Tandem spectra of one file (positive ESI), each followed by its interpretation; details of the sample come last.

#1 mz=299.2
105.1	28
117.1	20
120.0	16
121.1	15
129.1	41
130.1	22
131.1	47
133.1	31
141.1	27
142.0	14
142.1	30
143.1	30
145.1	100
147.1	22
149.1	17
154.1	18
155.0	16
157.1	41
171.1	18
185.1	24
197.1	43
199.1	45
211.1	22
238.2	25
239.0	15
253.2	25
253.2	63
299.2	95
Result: Tentative composition C20H27O2+. tR 4.0 min.

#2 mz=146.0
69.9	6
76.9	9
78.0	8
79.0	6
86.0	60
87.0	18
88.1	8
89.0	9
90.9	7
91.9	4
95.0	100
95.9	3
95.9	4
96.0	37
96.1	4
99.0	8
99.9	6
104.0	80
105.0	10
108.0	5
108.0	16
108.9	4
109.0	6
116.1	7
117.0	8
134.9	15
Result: Likely inorganic or metal-containing ion. A better scan would help confirm this. tR 3.8 min.

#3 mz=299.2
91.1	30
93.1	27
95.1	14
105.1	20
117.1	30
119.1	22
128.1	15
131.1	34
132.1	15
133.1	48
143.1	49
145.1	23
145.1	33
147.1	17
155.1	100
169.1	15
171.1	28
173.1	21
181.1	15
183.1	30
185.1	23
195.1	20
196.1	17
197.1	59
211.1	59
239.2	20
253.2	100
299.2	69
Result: C20H27O2+; most likely C20H26O2 as [M+H]+. No structure assigned. Likely class: Prenol lipids. tR 3.9 min.
Ranked candidates: CC(C)c1ccc2c(c1)C(O)CC1C(C)(C(=O)O)CCCC21C as [M+H-H2O]+ (0.17); CC(C)c1ccc2c(c1)CC=C1C(C)(C(=O)O)CCCC12C as [M+H]+ (0.05); CC(C)c1ccc2c(c1)CC1OC(=O)C3(C)CCCC2(C)C13 as [M+H]+ (0.05); not listed (0.73)

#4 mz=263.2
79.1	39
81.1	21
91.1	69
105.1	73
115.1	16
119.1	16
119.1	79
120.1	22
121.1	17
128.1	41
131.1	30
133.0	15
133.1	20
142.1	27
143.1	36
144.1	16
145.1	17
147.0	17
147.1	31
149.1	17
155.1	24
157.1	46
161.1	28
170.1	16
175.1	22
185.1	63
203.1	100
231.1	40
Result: Tentative composition C16H23O3+. tR 3.9 min.

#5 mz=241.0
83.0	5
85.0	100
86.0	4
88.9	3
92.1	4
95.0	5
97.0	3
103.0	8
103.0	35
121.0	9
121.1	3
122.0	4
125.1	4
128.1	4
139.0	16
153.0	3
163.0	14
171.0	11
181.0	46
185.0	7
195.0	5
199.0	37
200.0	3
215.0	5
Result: Likely inorganic or metal-containing ion. tR 3.2 min.

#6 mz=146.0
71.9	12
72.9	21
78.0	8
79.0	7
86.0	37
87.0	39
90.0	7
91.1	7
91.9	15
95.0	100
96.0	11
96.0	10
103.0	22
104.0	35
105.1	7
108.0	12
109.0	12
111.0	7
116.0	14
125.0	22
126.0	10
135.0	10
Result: Likely inorganic or metal-containing ion. A better scan would help confirm this. tR 4.0 min.

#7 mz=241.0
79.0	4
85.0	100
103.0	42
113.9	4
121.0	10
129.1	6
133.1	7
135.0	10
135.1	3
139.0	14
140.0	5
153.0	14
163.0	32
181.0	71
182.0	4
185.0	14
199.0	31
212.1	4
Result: Likely inorganic or metal-containing ion. tR 3.5 min.

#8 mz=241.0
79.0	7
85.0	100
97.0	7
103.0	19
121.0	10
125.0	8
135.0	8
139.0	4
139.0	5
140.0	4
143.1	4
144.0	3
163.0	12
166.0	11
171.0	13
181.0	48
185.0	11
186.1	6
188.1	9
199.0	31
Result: Likely inorganic or metal-containing ion. A better scan would help confirm this. tR 3.7 min.

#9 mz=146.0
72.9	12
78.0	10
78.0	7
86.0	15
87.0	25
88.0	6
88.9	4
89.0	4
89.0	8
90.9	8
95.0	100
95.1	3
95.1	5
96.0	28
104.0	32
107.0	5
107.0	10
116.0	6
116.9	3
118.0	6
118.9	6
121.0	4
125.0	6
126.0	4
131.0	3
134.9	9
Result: Likely inorganic or metal-containing ion. A better scan would help confirm this. tR 3.8 min.

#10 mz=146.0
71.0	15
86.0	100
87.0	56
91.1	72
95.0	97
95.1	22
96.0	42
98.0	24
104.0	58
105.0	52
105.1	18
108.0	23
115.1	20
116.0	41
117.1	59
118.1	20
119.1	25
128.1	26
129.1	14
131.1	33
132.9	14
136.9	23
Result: Likely inorganic or metal-containing ion. A better scan would help confirm this. tR 3.8 min.

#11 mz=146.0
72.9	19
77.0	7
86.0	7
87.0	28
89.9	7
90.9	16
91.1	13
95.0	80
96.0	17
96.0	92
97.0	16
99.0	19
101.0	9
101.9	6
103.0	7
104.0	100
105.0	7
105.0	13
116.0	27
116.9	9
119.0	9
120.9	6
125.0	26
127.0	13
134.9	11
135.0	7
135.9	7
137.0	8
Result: Likely inorganic or metal-containing ion. A better scan would help confirm this. tR 3.3 min.

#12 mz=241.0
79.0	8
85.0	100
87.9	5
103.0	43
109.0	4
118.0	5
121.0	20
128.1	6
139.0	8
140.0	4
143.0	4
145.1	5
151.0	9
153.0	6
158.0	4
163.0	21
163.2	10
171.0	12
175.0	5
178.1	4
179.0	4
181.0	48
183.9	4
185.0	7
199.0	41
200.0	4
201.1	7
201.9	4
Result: Likely inorganic or metal-containing ion. tR 3.5 min.

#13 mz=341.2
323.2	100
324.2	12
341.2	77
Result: Tentatively (Ent-7alpha)-7-Hydroxy-8(14),15-pimaradien-19-oic acid, C=CC1(C)C=C2C(O)CC3C(C)(C(=O)O)CCCC3(C)C2CC1 or a related isomer (C20H30O3, [M+Na]+). tR 3.8 min.
Ranked candidates for C20H30O3 [M+Na]+: (Ent-7alpha)-7-Hydroxy-8(14),15-pimaradien-19-oic acid, C=CC1(C)C=C2C(O)CC3C(C)(C(=O)O)CCCC3(C)C2CC1 (0.45); abieta-8,11,13-triene-7,15,18-triol, CC(C)(O)c1ccc2c(c1)C(O)CC1C(C)(CO)CCCC21C (0.04); not listed (0.51)

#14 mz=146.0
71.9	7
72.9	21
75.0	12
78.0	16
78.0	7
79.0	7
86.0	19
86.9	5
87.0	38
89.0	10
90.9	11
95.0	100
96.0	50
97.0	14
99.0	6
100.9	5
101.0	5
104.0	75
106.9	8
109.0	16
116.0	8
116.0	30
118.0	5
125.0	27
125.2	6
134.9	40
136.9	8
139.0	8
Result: Likely inorganic or metal-containing ion. A better scan would help confirm this. tR 3.3 min.

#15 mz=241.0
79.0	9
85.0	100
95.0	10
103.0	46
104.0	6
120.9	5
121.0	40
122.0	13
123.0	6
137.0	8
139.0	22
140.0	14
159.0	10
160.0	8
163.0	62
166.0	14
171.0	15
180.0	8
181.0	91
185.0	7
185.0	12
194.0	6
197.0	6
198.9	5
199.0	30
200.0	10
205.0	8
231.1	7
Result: Tentative composition C7H7FN2NaOS2+. tR 3.7 min.

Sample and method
Mass spectrometer: Maxis II HD Bruker q-TOF
Run type: standard
Data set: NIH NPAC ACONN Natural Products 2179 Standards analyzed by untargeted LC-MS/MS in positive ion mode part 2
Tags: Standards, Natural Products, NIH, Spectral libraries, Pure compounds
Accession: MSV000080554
